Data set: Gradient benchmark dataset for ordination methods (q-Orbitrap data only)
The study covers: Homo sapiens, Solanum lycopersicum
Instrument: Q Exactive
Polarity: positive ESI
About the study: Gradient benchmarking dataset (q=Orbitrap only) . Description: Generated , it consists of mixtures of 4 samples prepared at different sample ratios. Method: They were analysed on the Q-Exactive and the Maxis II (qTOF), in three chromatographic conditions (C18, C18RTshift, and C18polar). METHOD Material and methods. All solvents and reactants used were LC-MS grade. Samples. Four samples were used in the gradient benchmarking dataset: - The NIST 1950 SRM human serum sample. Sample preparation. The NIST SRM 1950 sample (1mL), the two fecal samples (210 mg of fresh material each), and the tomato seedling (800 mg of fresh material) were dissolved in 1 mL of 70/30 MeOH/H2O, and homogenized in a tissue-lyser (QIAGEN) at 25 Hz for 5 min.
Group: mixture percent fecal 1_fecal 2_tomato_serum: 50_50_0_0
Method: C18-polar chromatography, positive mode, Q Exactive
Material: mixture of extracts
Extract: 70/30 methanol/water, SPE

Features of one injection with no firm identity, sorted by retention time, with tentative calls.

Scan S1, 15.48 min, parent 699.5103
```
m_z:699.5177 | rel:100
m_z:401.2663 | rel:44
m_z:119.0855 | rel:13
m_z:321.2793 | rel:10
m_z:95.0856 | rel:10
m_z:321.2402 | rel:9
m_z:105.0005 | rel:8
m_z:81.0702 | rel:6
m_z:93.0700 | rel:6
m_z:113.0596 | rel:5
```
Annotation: By mass alone: 119.0855 C9H11+, 113.0596 C6H9O2+, 95.0856 C7H11+, 93.0700 C7H9+, 81.0702 C6H9+.

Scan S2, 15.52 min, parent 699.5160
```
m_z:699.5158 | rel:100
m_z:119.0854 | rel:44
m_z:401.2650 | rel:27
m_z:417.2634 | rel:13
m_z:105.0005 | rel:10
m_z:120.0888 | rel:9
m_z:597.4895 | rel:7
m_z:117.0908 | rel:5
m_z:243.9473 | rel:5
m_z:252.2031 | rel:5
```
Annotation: By mass alone: 119.0854 C9H11+, 117.0908 C6H13O2+.

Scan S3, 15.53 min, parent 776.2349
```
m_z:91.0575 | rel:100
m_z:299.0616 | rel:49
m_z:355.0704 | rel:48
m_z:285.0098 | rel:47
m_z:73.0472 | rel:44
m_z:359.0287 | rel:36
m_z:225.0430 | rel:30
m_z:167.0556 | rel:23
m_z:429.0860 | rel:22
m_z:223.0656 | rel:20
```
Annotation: Reads as siloxane background ion. (p = 0.95)

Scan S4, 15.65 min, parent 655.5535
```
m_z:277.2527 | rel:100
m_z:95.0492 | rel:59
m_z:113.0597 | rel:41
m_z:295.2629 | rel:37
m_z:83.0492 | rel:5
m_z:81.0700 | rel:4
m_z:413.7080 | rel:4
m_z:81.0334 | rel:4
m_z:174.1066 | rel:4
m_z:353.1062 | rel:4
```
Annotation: By mass alone: 113.0597 C6H9O2+, 95.0492 C6H7O+, 83.0492 C5H7O+. Tentative formulas, best first: C39H75O7+ (score 0.19, explains 87%).

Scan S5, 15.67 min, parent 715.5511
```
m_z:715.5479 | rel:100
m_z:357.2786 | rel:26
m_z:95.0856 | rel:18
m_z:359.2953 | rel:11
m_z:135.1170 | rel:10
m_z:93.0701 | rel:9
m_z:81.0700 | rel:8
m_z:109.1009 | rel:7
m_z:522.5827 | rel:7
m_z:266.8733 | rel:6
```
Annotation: Reads as siloxane background ion. This scan alone may not settle the call. (p = 0.86)

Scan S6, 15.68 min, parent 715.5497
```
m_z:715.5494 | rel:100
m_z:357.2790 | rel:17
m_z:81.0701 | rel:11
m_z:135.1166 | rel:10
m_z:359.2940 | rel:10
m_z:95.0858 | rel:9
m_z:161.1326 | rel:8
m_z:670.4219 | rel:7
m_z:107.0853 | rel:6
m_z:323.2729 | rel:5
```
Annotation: Reads as siloxane background ion. This scan alone may not settle the call. (p = 0.93)

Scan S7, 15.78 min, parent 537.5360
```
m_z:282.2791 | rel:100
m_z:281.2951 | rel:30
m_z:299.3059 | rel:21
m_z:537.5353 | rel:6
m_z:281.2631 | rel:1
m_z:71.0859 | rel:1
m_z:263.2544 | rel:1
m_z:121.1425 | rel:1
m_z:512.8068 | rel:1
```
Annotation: Likely N-[2-(hexadecanoylamino)ethyl]hexadecanamide, CCCCCCCCCCCCCCCC(=O)NCCNC(=O)CCCCCCCCCCCCCCC or a close isomer (C34H68N2O2, [M+H]+). (p = 0.73).
Possible structures for C34H68N2O2 [M+H]+ (probability): N-[2-(hexadecanoylamino)ethyl]hexadecanamide, CCCCCCCCCCCCCCCC(=O)NCCNC(=O)CCCCCCCCCCCCCCC, p=0.73; 2-hexyl-N-[2-(2-hexyldecanoylamino)ethyl]decanamide, CCCCCCCCC(CCCCCC)C(=O)NCCNC(=O)C(CCCCCC)CCCCCCCC, p=0.04; none of these, p=0.23
Peak assignments: 537.5353 = precursor; 299.3059 = C18H39N2O+; 282.2791 = C18H36NO+; 281.2951 = C18H37N2+

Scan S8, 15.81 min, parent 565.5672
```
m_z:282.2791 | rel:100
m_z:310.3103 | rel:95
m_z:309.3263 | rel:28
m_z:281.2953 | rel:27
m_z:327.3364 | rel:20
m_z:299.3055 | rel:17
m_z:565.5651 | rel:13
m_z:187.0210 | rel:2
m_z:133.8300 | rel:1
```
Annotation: Likely N-[2-(hexadecanoylamino)ethyl]octadecanamide, CCCCCCCCCCCCCCCCCC(=O)NCCNC(=O)CCCCCCCCCCCCCCC or a close isomer (C36H72N2O2, [M+H]+). Likely class: Fatty Acyls. (p = 0.73).
Possible structures for C36H72N2O2 [M+H]+ (probability): N-[2-(hexadecanoylamino)ethyl]octadecanamide, CCCCCCCCCCCCCCCCCC(=O)NCCNC(=O)CCCCCCCCCCCCCCC, p=0.73; none of these, p=0.27
Peak assignments: 565.5651 = precursor; 327.3364 = C20H43N2O+; 310.3103 = C20H40NO+; 309.3263 = C20H41N2+; 299.3055 = C18H39N2O+; 282.2791 = C18H36NO+; 281.2953 = C18H37N2+

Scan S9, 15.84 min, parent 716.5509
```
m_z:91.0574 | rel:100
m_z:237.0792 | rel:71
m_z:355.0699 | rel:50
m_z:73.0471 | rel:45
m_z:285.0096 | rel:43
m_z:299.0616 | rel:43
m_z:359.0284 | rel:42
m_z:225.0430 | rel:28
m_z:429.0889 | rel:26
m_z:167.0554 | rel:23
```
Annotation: Reads as siloxane background ion. (p = 0.95)

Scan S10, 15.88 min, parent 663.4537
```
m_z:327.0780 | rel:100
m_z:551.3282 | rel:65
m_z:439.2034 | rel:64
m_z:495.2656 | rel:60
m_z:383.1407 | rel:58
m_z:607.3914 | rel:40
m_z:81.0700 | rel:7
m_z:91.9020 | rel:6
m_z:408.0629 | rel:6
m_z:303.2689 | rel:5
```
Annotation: Neutral losses: C4H8 to 607.3914. Tentative formulas, best first: C42H64O4P+ (score 0.63, explains 83%). Top candidate: [M+H]+ of C42H63O4P. Under C42H64O4P+: peaks explained: 607.3914 C38H56O4P+, 551.3282 C34H48O4P+, 495.2656 C30H40O4P+, 439.2034 C26H32O4P+, 383.1407 C22H24O4P+, 327.0780 C18H16O4P+, 303.2689 C21H35O+, 81.0700 C6H9+.

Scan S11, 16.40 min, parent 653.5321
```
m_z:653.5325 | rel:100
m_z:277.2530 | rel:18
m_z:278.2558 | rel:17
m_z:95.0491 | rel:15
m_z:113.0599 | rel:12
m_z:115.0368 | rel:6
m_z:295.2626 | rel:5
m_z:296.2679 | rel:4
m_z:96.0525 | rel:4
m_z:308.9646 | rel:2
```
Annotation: By mass alone: 113.0599 C6H9O2+, 95.0491 C6H7O+.

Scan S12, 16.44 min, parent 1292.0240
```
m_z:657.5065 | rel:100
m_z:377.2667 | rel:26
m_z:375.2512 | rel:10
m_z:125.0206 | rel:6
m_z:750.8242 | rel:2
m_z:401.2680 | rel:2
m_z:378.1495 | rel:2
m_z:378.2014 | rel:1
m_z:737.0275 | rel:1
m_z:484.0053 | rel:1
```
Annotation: Ion formula probably C78H140NaO12+. Another ion of the same compound would help confirm this. Much of the strong signal is not assigned to this ion.

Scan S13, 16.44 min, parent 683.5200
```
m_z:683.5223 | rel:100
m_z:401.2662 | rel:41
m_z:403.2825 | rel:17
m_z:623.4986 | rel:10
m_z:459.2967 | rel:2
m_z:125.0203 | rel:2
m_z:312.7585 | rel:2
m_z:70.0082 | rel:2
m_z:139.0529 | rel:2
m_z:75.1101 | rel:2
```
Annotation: C41H72NaO6+; most likely C41H72O6 as [M+Na]+. No structure assigned. (p = 0.80).
Peak assignments: 683.5223 = precursor; 403.2825 = C23H40NaO4+; 401.2662 = C23H38NaO4+; 125.0203 = C4H6NaO3+

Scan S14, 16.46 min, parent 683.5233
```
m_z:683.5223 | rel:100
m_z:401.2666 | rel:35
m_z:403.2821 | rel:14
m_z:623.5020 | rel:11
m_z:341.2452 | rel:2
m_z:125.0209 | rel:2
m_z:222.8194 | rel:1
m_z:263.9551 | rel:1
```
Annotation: C41H72NaO6+; most likely C41H72O6 as [M+Na]+. No structure assigned. (p = 0.82).
Peak assignments: 683.5223 = precursor; 623.5020 = C39H68NaO4+; 403.2821 = C23H40NaO4+; 401.2666 = C23H38NaO4+; 341.2452 = C21H34NaO2+; 125.0209 = C4H6NaO3+

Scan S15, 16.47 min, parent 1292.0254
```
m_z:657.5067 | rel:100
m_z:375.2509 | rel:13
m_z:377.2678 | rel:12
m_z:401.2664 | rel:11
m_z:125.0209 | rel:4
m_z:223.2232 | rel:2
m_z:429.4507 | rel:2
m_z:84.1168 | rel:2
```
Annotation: Ion formula probably C78H140NaO12+. Another ion of the same compound would help confirm this. Much of the strong signal is not assigned to this ion.

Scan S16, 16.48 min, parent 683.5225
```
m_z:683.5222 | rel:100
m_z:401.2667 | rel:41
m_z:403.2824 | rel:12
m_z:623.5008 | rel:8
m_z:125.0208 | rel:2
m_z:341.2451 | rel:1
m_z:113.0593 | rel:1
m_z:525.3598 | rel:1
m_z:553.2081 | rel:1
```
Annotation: C41H72NaO6+; most likely C41H72O6 as [M+Na]+. No structure assigned. (p = 0.82).
Peak assignments: 683.5222 = precursor; 623.5008 = C39H68NaO4+; 403.2824 = C23H40NaO4+; 401.2667 = C23H38NaO4+; 125.0208 = C4H6NaO3+

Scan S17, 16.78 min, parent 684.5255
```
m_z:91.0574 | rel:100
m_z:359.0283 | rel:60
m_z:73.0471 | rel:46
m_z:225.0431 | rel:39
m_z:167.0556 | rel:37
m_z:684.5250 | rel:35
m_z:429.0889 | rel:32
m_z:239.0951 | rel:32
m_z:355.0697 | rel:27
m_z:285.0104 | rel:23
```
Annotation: Reads as siloxane background ion. (p = 0.95)

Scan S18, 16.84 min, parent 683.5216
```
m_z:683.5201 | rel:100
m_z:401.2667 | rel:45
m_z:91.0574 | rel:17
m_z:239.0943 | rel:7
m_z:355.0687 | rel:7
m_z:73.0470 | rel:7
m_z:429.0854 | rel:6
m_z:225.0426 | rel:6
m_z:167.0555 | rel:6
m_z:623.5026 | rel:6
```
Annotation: Reads as siloxane background ion. This scan alone may not settle the call. (p = 0.89)
